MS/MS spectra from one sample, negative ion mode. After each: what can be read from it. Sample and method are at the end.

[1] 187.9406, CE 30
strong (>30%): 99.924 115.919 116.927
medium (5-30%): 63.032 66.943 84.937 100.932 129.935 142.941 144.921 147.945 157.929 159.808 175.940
Reads as inorganic or metal-containing ion. It comes off at 14.7 min.

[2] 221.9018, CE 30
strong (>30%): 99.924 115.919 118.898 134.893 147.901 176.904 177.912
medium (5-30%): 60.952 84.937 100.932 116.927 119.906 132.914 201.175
Reads as inorganic or metal-containing ion. It comes off at 14.4 min.

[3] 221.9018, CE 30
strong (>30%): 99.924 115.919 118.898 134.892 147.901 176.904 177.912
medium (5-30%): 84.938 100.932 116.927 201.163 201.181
Reads as inorganic or metal-containing ion. It comes off at 14.4 min.

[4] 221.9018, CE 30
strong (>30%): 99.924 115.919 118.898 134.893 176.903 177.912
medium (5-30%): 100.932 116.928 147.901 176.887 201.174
Reads as inorganic or metal-containing ion. It comes off at 14.6 min.

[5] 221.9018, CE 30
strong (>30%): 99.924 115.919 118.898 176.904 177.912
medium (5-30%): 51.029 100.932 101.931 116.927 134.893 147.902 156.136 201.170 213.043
Reads as inorganic or metal-containing ion. It comes off at 14.9 min.

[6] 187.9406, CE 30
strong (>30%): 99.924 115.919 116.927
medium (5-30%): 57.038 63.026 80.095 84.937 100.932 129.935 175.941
Reads as inorganic or metal-containing ion. It comes off at 14.8 min.

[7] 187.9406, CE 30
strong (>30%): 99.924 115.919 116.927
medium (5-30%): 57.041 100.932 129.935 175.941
Reads as inorganic or metal-containing ion. It comes off at 14.9 min.

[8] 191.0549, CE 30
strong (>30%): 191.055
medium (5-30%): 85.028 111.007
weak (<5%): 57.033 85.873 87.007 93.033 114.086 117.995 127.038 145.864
Likely Quinic acid, O=C(O)C1(O)CC(O)C(O)C(O)C1 or a close isomer (C7H12O6, [M-H]-). Likely class: Organooxygen compounds. It comes off at 14.9 min.
Peak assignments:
191.055 = C7H11O6- (precursor)
127.038 = C6H7O3-
111.007 = C5H3O3-
93.033 = C6H5O-
87.007 = C3H3O3-
85.028 = C4H5O2-
57.033 = C3H5O-
Ranked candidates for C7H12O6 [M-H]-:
Quinic acid, O=C(O)C1(O)CC(O)C(O)C(O)C1 39%
not listed 61%

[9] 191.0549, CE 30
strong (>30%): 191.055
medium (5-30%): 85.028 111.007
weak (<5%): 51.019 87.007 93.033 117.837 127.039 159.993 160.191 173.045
Likely Quinic acid, O=C(O)C1(O)CC(O)C(O)C(O)C1 or a close isomer (C7H12O6, [M-H]-). Likely class: Organooxygen compounds. It comes off at 14.6 min.
Peak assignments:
191.055 = C7H11O6- (precursor)
173.045 = C7H9O5-
127.039 = C6H7O3-
111.007 = C5H3O3-
93.033 = C6H5O-
87.007 = C3H3O3-
85.028 = C4H5O2-
Ranked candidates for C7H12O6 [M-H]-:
Quinic acid, O=C(O)C1(O)CC(O)C(O)C(O)C1 40%
not listed 60%

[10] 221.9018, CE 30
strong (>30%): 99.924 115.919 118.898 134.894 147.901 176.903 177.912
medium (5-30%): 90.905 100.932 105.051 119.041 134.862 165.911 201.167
Reads as inorganic or metal-containing ion. It comes off at 14.5 min.

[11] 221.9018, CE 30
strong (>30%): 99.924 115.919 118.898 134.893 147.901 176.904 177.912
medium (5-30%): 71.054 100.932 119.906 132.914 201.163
Reads as inorganic or metal-containing ion. It comes off at 14.7 min.

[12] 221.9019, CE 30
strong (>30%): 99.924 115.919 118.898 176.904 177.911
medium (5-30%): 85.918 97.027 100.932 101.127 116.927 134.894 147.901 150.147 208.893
Reads as inorganic or metal-containing ion. It comes off at 14.3 min.

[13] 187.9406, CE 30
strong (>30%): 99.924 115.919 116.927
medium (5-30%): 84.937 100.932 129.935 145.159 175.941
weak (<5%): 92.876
Reads as inorganic or metal-containing ion. It comes off at 14.6 min.

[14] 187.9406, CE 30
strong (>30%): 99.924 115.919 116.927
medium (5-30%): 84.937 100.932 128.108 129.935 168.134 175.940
Reads as inorganic or metal-containing ion. It comes off at 14.5 min.

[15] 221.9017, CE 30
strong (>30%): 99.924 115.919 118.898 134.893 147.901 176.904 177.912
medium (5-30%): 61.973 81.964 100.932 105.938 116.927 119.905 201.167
Reads as inorganic or metal-containing ion. It comes off at 14.7 min.

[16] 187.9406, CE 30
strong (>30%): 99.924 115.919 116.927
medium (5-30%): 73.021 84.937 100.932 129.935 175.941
Reads as inorganic or metal-containing ion. It comes off at 14.5 min.

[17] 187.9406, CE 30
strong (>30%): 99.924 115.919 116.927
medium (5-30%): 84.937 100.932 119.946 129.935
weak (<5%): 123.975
Reads as inorganic or metal-containing ion. It comes off at 14.6 min.

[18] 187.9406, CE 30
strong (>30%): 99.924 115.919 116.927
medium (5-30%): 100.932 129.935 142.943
Reads as inorganic or metal-containing ion. It comes off at 14.8 min.

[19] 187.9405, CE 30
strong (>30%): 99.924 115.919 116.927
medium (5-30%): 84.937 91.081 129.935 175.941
Reads as inorganic or metal-containing ion. It comes off at 14.7 min.

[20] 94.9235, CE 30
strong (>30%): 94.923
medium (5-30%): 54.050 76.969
Reads as inorganic or metal-containing ion. This scan alone may not settle the call. It comes off at 14.6 min.

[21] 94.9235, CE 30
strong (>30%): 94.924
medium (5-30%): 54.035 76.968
Reads as inorganic or metal-containing ion. This scan alone may not settle the call. It comes off at 14.7 min.

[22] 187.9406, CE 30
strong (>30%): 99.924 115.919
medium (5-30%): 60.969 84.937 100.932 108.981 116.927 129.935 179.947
Reads as inorganic or metal-containing ion. It comes off at 14.4 min.

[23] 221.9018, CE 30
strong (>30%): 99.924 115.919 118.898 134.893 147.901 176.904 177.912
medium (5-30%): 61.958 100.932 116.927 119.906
Reads as inorganic or metal-containing ion. It comes off at 14.6 min.

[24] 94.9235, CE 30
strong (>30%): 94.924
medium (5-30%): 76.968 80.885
Reads as inorganic or metal-containing ion. This scan alone may not settle the call. It comes off at 14.3 min.

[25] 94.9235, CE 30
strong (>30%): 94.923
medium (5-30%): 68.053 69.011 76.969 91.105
Reads as inorganic or metal-containing ion. This scan alone may not settle the call. It comes off at 14.5 min.

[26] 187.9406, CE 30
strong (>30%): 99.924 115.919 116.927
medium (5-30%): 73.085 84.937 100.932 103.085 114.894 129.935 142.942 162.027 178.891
Reads as inorganic or metal-containing ion. It comes off at 14.4 min.

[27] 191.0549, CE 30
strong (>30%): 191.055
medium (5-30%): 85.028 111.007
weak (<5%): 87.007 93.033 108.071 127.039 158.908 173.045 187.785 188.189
Likely Quinic acid, O=C(O)C1(O)CC(O)C(O)C(O)C1 or a close isomer (C7H12O6, [M-H]-). Likely class: Organooxygen compounds. It comes off at 14.6 min.
Peak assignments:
191.055 = C7H11O6- (precursor)
173.045 = C7H9O5-
127.039 = C6H7O3-
111.007 = C5H3O3-
93.033 = C6H5O-
87.007 = C3H3O3-
85.028 = C4H5O2-
Ranked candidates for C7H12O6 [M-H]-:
Quinic acid, O=C(O)C1(O)CC(O)C(O)C(O)C1 40%
not listed 60%

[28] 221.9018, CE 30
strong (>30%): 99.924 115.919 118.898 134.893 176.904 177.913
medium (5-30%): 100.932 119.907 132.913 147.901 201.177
Reads as inorganic or metal-containing ion. It comes off at 14.8 min.

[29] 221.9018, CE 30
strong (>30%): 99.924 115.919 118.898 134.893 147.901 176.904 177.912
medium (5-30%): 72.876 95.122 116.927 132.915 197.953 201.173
Reads as inorganic or metal-containing ion. It comes off at 14.8 min.

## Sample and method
Sample origin: Homo sapiens
Instrument: Thermo Q Exactive Plus Orbitrap
Material: jejunum lumen supernatant
Method: HILIC, negative mode
Time: time point 14
Sample: factor: Time point 14
Dataset: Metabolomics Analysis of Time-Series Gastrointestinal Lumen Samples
